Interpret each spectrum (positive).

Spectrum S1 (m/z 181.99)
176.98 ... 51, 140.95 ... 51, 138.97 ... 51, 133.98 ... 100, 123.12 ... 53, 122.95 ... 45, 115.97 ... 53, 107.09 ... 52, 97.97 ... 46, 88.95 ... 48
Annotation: Reads as inorganic or metal-containing ion. (p = 0.65). Eluted at 398 s.

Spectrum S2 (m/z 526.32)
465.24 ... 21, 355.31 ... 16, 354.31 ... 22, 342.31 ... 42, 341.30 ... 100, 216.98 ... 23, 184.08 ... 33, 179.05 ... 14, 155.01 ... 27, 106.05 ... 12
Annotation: A weak lead: LPS 18:0, C24H48NO9P, [M+H]+. (p = 0.57). Eluted at 405 s.

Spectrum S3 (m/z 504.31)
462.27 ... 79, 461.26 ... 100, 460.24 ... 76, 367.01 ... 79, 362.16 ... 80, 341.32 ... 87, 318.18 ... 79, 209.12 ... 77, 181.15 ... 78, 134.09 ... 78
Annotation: Tentative composition C23H48NNaO7P+. A better scan would help confirm this. Eluted at 408 s.

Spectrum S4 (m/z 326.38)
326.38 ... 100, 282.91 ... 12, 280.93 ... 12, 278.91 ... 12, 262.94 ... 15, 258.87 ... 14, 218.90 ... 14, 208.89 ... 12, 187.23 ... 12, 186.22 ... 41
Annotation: Tentative composition C22H48N+. A better scan would help confirm this. Eluted at 418 s.

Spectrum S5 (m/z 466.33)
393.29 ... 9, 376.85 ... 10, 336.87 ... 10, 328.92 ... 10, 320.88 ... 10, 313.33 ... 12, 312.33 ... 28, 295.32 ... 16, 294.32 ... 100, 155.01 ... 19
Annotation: Tentative composition C23H49NO6P+. Eluted at 419 s.

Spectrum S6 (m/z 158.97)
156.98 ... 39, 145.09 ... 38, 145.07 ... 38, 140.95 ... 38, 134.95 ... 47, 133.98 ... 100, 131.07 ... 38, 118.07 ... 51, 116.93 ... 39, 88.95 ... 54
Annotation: Reads as inorganic or metal-containing ion. (p = 0.65). Eluted at 442 s.

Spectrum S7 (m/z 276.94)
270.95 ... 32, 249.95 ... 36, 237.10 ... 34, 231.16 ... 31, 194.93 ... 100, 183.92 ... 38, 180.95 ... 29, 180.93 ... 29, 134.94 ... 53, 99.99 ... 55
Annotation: Reads as inorganic or metal-containing ion. (p = 0.65). Eluted at 443 s.

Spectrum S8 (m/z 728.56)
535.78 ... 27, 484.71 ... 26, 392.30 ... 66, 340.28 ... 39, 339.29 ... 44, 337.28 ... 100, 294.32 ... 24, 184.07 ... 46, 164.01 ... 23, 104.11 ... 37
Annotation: Tentative composition C41H79NO7P+. Eluted at 457 s.

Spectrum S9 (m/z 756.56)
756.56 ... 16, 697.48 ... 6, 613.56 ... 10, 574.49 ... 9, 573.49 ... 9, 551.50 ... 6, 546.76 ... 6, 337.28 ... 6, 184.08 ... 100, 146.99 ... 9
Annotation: Ion C42H79NO8P+, likely [M+H]+ of C42H78NO8P; structure open. (p = 0.74). Eluted at 487 s.

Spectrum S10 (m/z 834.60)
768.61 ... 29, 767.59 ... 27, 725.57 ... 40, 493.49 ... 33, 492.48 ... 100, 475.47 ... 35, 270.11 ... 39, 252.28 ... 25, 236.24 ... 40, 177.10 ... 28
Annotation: Tentative composition C44H84NO13+. Eluted at 521 s.

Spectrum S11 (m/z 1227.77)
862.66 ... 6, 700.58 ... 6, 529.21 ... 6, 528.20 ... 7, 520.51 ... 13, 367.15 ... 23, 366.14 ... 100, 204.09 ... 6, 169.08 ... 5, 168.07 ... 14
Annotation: Tentative composition C60H111N2O23+. (p = 0.57). Eluted at 523 s.
Chance of each structure for C60H110N2O23 [M+H]+: Gb4Cer d18:1/16:0, CCCCCCCCCCCCCC=CC(O)C(COC1OC(CO)C(OC2OC(CO)C(OC3OC(CO)C(O)C(OC4OC(CO)C(O)C(O)C4NC(C)=O)C3O)C(O)C2O)C(O)C1O)NC(=O)CCCCCCCCCCCCCCC, p=0.13; GA1 d18:1/16:0, CCCCCCCCCCCCCC=CC(O)C(COC1OC(CO)C(OC2OC(CO)C(OC3OC(CO)C(O)C(OC4OC(CO)C(O)C(O)C4O)C3NC(C)=O)C(O)C2O)C(O)C1O)NC(=O)CCCCCCCCCCCCCCC, p=0.07; GA1 d18:0/28:5, CCCCCCC=CCCCCCCCC(=O)NC(COC1OC(CO)C(OC2OC(CO)C(OC3OC(CO)C(O)C(OC4OC(CO)C(O)C(O)C4O)C3NC(C)=O)C(O)C2O)C(O)C1O)C(O)CCCCCCCCCCCCCCC, p=0.05; GA1 d20:0/14:1, CCCCC=CCCCCCCCC(=O)NC(COC1OC(CO)C(OC2OC(CO)C(OC3OC(CO)C(O)C(OC4OC(CO)C(O)C(O)C4O)C3NC(C)=O)C(O)C2O)C(O)C1O)C(O)CCCCCCCCCCCCCCCCC, p=0.04; GA1 d18:0/32:6, CCCCCCCCCC=CCCCCC(=O)NC(COC1OC(CO)C(OC2OC(CO)C(OC3OC(CO)C(O)C(OC4OC(CO)C(O)C(O)C4O)C3NC(C)=O)C(O)C2O)C(O)C1O)C(O)CCCCCCCCCCCCCCC, p=0.04; none of these, p=0.67

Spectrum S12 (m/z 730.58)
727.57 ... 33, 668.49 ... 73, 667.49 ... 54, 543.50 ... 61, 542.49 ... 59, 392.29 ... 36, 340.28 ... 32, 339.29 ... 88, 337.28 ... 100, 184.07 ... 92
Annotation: Tentative composition C41H81NO7P+. Eluted at 526 s.

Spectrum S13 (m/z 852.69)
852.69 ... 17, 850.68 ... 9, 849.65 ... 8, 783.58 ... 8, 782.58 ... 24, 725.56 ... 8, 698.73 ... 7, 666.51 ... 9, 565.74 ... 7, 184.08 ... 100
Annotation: A weak lead: PC O-42:4, C50H94NO7P, [M+H]+. (p = 0.57). Eluted at 530 s.

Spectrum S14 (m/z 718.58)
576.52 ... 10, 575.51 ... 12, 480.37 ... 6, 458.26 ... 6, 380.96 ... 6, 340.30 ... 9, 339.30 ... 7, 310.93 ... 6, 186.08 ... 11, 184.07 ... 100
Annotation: Composition C40H81NO7P+; not identified further. Eluted at 534 s.

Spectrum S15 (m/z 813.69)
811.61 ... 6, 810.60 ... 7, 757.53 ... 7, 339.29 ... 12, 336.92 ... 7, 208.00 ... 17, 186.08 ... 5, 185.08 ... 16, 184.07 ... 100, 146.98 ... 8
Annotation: Likely the lipid SM 42:2;O2 (C47H93N2O6P, [M+H]+). (p = 0.74). Eluted at 552 s.

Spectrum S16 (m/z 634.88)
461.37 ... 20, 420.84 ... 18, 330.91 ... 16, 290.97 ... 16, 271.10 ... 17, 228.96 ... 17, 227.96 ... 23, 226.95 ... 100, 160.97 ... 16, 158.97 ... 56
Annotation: Reads as inorganic or metal-containing ion. (p = 0.65). Eluted at 553 s.

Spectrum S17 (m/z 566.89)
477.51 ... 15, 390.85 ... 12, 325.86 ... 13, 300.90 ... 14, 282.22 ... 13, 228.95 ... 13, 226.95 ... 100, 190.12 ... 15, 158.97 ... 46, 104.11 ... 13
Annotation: Reads as inorganic or metal-containing ion. (p = 0.65). Eluted at 557 s.

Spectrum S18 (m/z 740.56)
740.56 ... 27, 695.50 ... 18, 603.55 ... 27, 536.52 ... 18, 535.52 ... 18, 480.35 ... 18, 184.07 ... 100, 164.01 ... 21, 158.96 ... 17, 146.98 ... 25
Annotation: Tentative composition C40H80NNaO7P+. This ion alone may not settle the call. Eluted at 560 s.

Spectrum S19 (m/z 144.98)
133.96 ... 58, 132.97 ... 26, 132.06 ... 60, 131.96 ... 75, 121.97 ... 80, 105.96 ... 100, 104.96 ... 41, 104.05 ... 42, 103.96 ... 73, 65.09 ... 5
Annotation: Reads as inorganic or metal-containing ion. (p = 0.80). Eluted at 564 s.

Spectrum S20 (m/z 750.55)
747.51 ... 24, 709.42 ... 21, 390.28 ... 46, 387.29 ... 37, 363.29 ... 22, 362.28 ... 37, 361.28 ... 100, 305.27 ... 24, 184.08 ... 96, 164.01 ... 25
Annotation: Tentative composition C43H77NO7P+. Eluted at 580 s.

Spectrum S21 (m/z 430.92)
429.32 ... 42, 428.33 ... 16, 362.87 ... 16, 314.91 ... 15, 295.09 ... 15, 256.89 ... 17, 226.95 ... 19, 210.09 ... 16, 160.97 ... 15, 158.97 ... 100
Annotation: Reads as inorganic or metal-containing ion. A better scan would help confirm this. (p = 0.78). Eluted at 582 s.

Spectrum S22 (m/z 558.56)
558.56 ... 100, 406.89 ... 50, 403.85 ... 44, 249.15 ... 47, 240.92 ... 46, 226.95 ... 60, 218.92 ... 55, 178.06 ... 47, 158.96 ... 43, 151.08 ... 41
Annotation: Reads as inorganic or metal-containing ion. (p = 0.65). Eluted at 586 s.

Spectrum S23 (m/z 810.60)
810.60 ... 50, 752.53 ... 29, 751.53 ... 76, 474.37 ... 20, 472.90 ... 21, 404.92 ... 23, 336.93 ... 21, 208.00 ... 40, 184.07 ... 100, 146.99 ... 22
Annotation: Ion C46H85NO8P+, likely [M+H]+ of C46H84NO8P; structure open. Eluted at 592 s.

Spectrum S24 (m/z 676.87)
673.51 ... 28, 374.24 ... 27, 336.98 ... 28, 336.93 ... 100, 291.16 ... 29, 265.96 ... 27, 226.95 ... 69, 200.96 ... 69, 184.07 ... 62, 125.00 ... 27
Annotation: Reads as inorganic or metal-containing ion. (p = 0.65). Eluted at 602 s.

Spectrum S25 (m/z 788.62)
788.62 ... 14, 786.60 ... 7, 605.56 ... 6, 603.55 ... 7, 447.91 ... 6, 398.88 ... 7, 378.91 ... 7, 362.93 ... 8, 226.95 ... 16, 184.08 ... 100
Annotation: Likely the lipid PC 36:1 (C44H86NO8P, [M+H]+). (p = 0.74). Eluted at 612 s.

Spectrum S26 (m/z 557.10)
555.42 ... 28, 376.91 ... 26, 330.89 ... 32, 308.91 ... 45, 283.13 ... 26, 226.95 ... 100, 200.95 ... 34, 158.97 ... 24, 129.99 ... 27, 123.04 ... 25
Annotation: Reads as inorganic or metal-containing ion. (p = 0.65). Eluted at 630 s.

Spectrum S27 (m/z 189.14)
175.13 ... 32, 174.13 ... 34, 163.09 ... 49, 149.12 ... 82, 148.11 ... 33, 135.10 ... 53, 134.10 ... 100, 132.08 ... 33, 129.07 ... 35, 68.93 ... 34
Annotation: Tentative composition C12H17N2+. This spectrum alone may not be enough to confirm it. Eluted at 641 s.

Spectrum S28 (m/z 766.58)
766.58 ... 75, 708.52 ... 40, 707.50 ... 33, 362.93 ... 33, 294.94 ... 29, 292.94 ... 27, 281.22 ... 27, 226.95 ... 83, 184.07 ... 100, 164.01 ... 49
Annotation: Tentative composition C44H81NO7P+. Eluted at 644 s.

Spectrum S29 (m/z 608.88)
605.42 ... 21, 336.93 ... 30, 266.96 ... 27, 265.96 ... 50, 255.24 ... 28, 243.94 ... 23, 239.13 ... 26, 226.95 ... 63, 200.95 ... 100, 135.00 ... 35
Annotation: Reads as inorganic or metal-containing ion. (p = 0.65). Eluted at 645 s.

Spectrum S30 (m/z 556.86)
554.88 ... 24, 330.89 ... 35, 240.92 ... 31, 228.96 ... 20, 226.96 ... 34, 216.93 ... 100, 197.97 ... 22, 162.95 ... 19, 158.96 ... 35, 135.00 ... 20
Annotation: Reads as inorganic or metal-containing ion. (p = 0.65). Eluted at 651 s.

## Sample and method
Species: Homo sapiens
Instrument: maXis
Sample metadata: method: maXis qTOF, positive mode; material: sputum; clinical group: cystic fibrosis; extract: ethyl acetate then methanol
Data set: 4y longitudinal
Keywords: cystic fibrosis, sputum
